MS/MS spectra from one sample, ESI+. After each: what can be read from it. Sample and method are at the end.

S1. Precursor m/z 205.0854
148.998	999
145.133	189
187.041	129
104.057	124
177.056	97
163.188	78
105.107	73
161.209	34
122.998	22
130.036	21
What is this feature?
Ion formula probably C12H13O3+. This scan alone may not settle the call. Much of the strong signal is not assigned to this ion. Eluted at 13.6 min.

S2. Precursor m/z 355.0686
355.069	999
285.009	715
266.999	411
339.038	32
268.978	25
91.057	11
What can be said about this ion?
Reads as siloxane background ion. Estimated probability 0.95. Eluted at 13.6 min.

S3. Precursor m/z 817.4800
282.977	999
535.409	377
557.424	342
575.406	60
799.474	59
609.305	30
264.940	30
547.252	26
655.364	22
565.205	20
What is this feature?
The ion is C40H75NaO13P+. This scan alone may not settle the call. Eluted at 13.7 min.

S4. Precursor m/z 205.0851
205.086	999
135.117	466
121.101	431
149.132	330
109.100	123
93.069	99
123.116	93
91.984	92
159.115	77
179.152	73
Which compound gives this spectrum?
The ion is C12H13O3+. This scan alone may not settle the call. Eluted at 13.9 min.

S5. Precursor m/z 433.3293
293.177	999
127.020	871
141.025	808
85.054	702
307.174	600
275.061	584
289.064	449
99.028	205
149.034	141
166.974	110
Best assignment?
Ion formula probably C27H45O4+. This scan alone may not settle the call. Much of the strong signal is not assigned to this ion. Eluted at 13.9 min.

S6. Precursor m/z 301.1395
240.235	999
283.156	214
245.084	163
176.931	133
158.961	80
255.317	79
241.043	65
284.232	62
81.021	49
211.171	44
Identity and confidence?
The ion is C16H22NaO4+. This ion alone may not settle the call. Eluted at 14.0 min.

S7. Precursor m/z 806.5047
806.507	999	C48H69N3NaO6+ (precursor)
370.173	212	C18H25N3NaO4+
588.340	155
152.006	51	C3H3N3NaO3+
219.174	42	C15H23O+
241.156	42	C15H22NaO+
184.073	8
589.342	5
Identity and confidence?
Tentatively CC(C)Cc1cc(Cn2c(=O)n(Cc3cc(CC(C)C)c(O)c(C(C)(C)C)c3)c(=O)n(Cc3cc(CC(C)C)c(O)c(C(C)(C)C)c3)c2=O)cc(C(C)(C)C)c1O or a related isomer (C48H69N3O6, [M+Na]+). Likely class: Benzene and substituted derivatives. Estimated probability 0.51. Eluted at 14.0 min.
Candidates for C48H69N3O6 [M+Na]+, with the chance of each: 0.30 Irganox 3114, CC(C)(C)c1cc(Cn2c(=O)n(Cc3cc(C(C)(C)C)c(O)c(C(C)(C)C)c3)c(=O)n(Cc3cc(C(C)(C)C)c(O)c(C(C)(C)C)c3)c2=O)cc(C(C)(C)C)c1O; 0.03 CC(C)Cc1cc(Cn2c(=O)n(Cc3cc(CC(C)C)c(O)c(C(C)(C)C)c3)c(=O)n(Cc3cc(CC(C)C)c(O)c(C(C)(C)C)c3)c2=O)cc(C(C)(C)C)c1O; 0.67 not listed

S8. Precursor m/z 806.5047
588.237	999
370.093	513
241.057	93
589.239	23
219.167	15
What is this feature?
Ion formula probably C48H69N3NaO6+. This scan alone may not settle the call. Eluted at 14.0 min.

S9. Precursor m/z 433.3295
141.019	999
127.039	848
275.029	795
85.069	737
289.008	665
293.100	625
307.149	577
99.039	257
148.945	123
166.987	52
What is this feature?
Ion formula probably C27H45O4+. This scan alone may not settle the call. Much of the strong signal is not assigned to this ion. Eluted at 14.1 min.

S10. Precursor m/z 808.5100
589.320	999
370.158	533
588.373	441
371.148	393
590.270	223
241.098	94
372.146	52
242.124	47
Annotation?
Ion formula probably C48H69N3NaO6+. The selected precursor is its M+2 isotope peak. Eluted at 14.1 min.

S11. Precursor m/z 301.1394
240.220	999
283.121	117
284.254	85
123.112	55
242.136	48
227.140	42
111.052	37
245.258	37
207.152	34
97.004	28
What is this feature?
The ion is C16H22NaO4+. This ion alone may not settle the call. Eluted at 14.2 min.

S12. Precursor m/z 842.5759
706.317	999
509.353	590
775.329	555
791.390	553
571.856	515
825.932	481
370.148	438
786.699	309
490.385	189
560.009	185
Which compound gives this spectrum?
Ion formula probably C50H76N5O6+. This ion alone may not settle the call. Much of the strong signal is not assigned to this ion. Eluted at 14.2 min.

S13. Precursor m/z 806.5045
806.507	999	C48H69N3NaO6+ (precursor)
370.173	217	C18H25N3NaO4+
588.340	161
152.006	58	C3H3N3NaO3+
241.156	45	C15H22NaO+
219.174	45	C15H23O+
Annotation?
Tentatively CC(C)Cc1cc(Cn2c(=O)n(Cc3cc(CC(C)C)c(O)c(C(C)(C)C)c3)c(=O)n(Cc3cc(CC(C)C)c(O)c(C(C)(C)C)c3)c2=O)cc(C(C)(C)C)c1O or a related isomer (C48H69N3O6, [M+Na]+). Estimated probability 0.51. Eluted at 14.2 min.
Candidates for C48H69N3O6 [M+Na]+, with the chance of each: 0.30 Irganox 3114, CC(C)(C)c1cc(Cn2c(=O)n(Cc3cc(C(C)(C)C)c(O)c(C(C)(C)C)c3)c(=O)n(Cc3cc(C(C)(C)C)c(O)c(C(C)(C)C)c3)c2=O)cc(C(C)(C)C)c1O; 0.03 CC(C)Cc1cc(Cn2c(=O)n(Cc3cc(CC(C)C)c(O)c(C(C)(C)C)c3)c(=O)n(Cc3cc(CC(C)C)c(O)c(C(C)(C)C)c3)c2=O)cc(C(C)(C)C)c1O; 0.67 not listed

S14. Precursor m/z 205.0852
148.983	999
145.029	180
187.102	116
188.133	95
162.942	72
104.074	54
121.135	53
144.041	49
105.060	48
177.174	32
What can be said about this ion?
Ion formula probably C12H13O3+. This scan alone may not settle the call. Much of the strong signal is not assigned to this ion. Eluted at 14.4 min.

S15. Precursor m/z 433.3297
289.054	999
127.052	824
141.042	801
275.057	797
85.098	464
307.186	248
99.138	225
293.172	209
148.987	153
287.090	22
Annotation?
Ion formula probably C27H45O4+. This scan alone may not settle the call. Much of the strong signal is not assigned to this ion. Eluted at 14.4 min.

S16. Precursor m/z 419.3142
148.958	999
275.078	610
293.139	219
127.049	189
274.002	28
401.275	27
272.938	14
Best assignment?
The ion is C26H43O4+. This scan alone may not settle the call. Much of the strong signal is not assigned to this ion. Eluted at 14.6 min.

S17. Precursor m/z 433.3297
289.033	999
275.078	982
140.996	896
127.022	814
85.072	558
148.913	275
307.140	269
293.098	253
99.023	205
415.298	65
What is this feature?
Ion formula probably C27H45O4+. This scan alone may not settle the call. Much of the strong signal is not assigned to this ion. Eluted at 14.6 min.

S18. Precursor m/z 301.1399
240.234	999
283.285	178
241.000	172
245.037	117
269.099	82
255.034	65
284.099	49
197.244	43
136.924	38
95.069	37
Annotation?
The ion is C16H22NaO4+. This ion alone may not settle the call. Eluted at 14.6 min.

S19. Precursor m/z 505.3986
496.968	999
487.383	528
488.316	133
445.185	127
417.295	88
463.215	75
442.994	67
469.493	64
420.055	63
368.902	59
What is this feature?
Ion formula probably C30H53N2O4+. This scan alone may not settle the call. Much of the strong signal is not assigned to this ion. Eluted at 14.7 min.

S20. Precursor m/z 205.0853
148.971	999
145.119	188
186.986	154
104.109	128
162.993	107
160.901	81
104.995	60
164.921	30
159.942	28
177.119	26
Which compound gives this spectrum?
Ion formula probably C12H13O3+. This scan alone may not settle the call. Much of the strong signal is not assigned to this ion. Eluted at 14.8 min.

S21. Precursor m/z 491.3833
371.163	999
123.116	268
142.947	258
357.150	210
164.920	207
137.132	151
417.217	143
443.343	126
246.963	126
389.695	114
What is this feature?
By mass alone: 137.132 C10H17+, 123.116 C9H15+. Eluted at 14.8 min.

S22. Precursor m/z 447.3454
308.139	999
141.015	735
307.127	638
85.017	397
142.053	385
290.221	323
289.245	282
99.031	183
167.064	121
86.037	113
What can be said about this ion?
Ion formula probably C28H47O4+. This scan alone may not settle the call. Much of the strong signal is not assigned to this ion. Eluted at 14.8 min.

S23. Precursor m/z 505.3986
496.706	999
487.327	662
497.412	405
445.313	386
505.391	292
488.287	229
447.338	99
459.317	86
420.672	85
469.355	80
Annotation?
Ion formula probably C30H53N2O4+. This scan alone may not settle the call. Much of the strong signal is not assigned to this ion. Eluted at 14.8 min.

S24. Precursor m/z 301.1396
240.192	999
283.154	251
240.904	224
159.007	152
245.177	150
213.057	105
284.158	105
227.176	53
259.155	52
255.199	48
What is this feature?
The ion is C16H22NaO4+. This ion alone may not settle the call. Eluted at 14.9 min.

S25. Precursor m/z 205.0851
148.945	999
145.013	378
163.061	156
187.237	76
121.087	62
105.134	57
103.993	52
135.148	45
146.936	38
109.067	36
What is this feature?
The ion is C12H13O3+. This scan alone may not settle the call. Much of the strong signal is not assigned to this ion. Eluted at 14.9 min.

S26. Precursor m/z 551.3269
439.203	999	C26H32O4P+
383.140	279	C22H24O4P+
495.265	182	C30H40O4P+
327.077	27
What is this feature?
Tentatively bis(2,4-ditert-butylphenyl) phenyl phosphate, CC(C)(C)c1ccc(OP(=O)(Oc2ccccc2)Oc2ccc(C(C)(C)C)cc2C(C)(C)C)c(C(C)(C)C)c1 (C34H47O4P, [M+H]+). Estimated probability 0.55. Eluted at 15.0 min.
Candidates for C34H47O4P [M+H]+, with the chance of each: 0.55 bis(2,4-ditert-butylphenyl) phenyl phosphate, CC(C)(C)c1ccc(OP(=O)(Oc2ccccc2)Oc2ccc(C(C)(C)C)cc2C(C)(C)C)c(C(C)(C)C)c1; 0.45 not listed

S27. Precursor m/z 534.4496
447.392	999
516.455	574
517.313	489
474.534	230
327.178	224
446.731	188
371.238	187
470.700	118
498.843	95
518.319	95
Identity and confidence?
Ion formula probably C33H60NO4+. This scan alone may not settle the call. Much of the strong signal is not assigned to this ion. Eluted at 15.1 min.

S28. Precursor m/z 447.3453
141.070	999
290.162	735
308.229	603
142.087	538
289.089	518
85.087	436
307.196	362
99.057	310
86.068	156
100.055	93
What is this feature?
Ion formula probably C28H47O4+. Much of the strong signal is not assigned to this ion. Eluted at 15.1 min.

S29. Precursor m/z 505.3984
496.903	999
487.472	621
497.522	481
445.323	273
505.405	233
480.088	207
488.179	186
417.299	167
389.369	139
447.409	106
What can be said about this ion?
Ion formula probably C30H53N2O4+. This scan alone may not settle the call. Much of the strong signal is not assigned to this ion. Eluted at 15.2 min.

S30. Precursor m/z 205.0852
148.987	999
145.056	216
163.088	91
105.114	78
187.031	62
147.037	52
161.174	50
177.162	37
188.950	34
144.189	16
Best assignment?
Ion formula probably C12H13O3+. This scan alone may not settle the call. Much of the strong signal is not assigned to this ion. Eluted at 15.2 min.

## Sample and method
Mass spectrometer: LTQ Velos ETD
Method: LC-MS/MS lipidomics, positive mode
Run type: pooled QC
Project: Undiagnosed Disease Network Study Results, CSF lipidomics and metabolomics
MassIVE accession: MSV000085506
